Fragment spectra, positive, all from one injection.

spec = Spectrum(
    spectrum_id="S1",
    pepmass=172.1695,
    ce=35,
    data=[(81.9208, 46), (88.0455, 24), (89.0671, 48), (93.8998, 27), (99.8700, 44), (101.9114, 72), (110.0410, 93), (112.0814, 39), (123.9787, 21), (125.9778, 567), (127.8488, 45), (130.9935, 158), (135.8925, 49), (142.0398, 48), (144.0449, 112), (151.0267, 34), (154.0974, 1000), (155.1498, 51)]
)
Ion formula probably C10H22NO+. Much of the strong signal is not assigned to this ion. Retention 1433 s.

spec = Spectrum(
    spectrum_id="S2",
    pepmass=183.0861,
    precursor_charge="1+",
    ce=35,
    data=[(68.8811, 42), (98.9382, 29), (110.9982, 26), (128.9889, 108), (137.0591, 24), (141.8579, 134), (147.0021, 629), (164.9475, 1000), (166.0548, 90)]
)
Ion formula probably C6H15O6+. Much of the strong signal is not assigned to this ion. Retention 1456 s.

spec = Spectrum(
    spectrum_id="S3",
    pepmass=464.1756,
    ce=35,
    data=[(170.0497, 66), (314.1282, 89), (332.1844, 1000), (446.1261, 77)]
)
No confident match or formula. Retention 1476 s.

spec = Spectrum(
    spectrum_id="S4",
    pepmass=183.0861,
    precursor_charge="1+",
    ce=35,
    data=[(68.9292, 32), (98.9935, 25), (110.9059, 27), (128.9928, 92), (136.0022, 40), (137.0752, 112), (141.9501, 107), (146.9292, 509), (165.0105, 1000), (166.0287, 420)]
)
Ion formula probably C6H15O6+. Much of the strong signal is not assigned to this ion. Retention 1489 s.

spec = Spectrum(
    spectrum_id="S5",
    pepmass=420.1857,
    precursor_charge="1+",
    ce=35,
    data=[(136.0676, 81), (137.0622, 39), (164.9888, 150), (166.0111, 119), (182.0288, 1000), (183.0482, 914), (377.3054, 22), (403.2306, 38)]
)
Not annotated. Retention 1503 s.

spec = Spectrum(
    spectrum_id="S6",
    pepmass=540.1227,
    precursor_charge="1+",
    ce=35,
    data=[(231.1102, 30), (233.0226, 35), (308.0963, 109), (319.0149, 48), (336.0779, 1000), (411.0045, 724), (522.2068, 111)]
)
Candidate ion formulas, none certain: C30H23NO7P+, score 0.17. Retention 1545 s.

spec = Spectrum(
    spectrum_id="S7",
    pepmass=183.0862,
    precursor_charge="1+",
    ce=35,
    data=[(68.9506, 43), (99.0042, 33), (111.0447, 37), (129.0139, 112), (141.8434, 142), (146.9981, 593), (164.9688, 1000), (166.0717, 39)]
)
Ion formula probably C6H15O6+. Much of the strong signal is not assigned to this ion. Retention 1545 s.

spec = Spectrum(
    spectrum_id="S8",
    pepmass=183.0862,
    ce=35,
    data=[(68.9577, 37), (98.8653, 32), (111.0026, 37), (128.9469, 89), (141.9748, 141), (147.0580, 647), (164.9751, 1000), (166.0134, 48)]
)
Ion formula probably C6H15O6+. Much of the strong signal is not assigned to this ion. Retention 1550 s.

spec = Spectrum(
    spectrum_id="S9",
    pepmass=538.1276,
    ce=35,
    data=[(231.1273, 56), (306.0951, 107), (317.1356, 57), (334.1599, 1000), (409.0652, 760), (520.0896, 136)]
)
Candidate ion formulas, none certain: C24H23F3N3O6S+, score 0.41. Retention 1573 s.

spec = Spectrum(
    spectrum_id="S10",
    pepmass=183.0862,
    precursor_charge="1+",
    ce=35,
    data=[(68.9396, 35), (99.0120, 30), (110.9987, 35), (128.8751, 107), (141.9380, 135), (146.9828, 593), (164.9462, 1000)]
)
Ion formula probably C6H15O6+. Much of the strong signal is not assigned to this ion. Retention 1578 s.

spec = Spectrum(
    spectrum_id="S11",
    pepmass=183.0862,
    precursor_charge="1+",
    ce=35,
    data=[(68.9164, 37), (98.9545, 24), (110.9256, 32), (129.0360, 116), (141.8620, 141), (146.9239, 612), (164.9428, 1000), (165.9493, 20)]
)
Ion formula probably C6H15O6+. This scan alone may not settle the call. Much of the strong signal is not assigned to this ion. Retention 1582 s.

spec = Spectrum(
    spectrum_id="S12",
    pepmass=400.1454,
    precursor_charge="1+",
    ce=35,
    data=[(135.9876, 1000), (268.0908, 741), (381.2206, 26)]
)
Unassigned. Retention 1587 s.

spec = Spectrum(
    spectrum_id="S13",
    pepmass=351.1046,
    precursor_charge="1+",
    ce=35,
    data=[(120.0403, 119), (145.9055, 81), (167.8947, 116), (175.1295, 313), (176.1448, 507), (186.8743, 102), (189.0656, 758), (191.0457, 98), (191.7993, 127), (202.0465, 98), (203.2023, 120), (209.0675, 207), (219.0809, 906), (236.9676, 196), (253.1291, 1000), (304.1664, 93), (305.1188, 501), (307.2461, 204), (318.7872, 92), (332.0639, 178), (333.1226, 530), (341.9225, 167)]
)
Precursor loses H3PO4 to 253.1291. Retention 1600 s.

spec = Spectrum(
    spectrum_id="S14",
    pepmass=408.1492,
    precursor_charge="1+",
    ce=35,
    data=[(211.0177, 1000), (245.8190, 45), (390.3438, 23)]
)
Candidate ion formulas, none certain: C16H26NO11+, score 0.59. Top candidate: [M+NH4]+ of C16H22O11. Retention 1617 s.

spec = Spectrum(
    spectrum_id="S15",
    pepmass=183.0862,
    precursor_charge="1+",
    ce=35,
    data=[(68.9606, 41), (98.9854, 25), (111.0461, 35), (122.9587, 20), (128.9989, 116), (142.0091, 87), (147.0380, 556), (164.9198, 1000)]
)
Ion formula probably C6H15O6+. This scan alone may not settle the call. Much of the strong signal is not assigned to this ion. Retention 1664 s.

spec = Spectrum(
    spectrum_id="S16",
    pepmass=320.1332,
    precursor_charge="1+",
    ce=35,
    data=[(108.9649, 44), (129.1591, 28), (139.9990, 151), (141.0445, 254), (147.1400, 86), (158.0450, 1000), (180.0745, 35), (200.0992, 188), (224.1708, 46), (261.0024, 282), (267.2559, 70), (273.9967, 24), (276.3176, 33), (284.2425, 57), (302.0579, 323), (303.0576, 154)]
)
No annotation. Retention 1734 s.

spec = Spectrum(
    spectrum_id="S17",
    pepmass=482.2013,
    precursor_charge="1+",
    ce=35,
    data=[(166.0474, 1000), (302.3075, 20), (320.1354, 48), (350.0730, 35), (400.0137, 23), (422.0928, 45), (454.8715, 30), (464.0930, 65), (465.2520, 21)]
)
Candidate ion formulas, none certain: C23H32NO10+, score 0.17. Retention 1774 s.

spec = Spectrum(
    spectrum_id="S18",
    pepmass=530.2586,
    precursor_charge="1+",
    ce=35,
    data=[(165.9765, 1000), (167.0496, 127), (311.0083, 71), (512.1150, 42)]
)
Unknown. Retention 1782 s.

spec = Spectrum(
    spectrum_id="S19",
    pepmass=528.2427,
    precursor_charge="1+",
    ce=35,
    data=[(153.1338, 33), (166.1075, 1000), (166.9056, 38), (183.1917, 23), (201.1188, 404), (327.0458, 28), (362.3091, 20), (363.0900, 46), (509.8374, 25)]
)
Unassigned. Retention 1786 s.

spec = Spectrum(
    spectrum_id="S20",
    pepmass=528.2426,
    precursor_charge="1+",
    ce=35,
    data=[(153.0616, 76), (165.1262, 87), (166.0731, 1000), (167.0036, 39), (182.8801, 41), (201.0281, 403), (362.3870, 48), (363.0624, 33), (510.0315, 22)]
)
No annotation. Retention 1792 s.

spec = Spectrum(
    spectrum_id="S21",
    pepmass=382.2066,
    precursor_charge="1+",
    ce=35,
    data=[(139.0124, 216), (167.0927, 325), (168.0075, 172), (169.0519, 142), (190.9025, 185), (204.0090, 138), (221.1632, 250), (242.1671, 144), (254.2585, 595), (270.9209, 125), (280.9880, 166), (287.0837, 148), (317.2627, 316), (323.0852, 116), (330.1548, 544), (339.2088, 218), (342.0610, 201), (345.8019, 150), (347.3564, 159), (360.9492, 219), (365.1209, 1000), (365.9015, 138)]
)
Not annotated. Retention 1840 s.

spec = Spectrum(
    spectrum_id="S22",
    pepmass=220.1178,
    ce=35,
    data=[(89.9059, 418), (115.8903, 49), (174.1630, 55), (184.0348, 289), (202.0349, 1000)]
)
Ion formula probably C9H18NO5+. Much of the strong signal is not assigned to this ion. Retention 1851 s.

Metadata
Listed for the study as a whole: Petroselinum crispum, blank sample
Instrument: LTQ-FT (Thermo Fisher Scientific)
Run details: organism: Petroselinum crispum; treatment: greenhouse grown, 34S labeled; cultivar: Paramount; tissue: shoot
Dataset: LC-MS analysis of parsley
Repository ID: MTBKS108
